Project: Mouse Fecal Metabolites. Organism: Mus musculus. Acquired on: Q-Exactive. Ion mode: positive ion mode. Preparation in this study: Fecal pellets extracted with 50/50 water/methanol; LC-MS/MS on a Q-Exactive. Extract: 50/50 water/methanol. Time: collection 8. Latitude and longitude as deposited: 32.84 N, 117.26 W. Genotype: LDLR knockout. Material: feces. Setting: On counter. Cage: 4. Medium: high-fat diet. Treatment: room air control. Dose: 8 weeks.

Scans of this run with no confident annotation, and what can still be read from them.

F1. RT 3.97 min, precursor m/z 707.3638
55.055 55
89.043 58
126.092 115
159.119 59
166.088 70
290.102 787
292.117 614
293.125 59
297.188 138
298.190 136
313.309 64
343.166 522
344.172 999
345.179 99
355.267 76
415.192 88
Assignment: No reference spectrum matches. Formula: undetermined. Low-mass fragments fit 126.092 C7H12NO+, 55.055 C4H7+.

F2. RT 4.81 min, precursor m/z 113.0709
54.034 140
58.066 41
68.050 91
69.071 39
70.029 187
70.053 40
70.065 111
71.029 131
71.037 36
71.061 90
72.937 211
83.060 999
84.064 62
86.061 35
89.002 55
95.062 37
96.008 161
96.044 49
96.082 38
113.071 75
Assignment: Likely formula C5H8N2O ([M+H]+, ion C5H9N2O+).

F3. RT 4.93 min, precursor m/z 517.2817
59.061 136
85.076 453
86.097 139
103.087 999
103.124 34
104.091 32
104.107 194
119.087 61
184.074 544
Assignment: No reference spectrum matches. Formula: undetermined. Low-mass fragments fit 104.107 C5H14NO+, 103.087 C4H11N2O+, 86.097 C5H12N+, 85.076 C4H9N2+, 59.061 C2H7N2+.
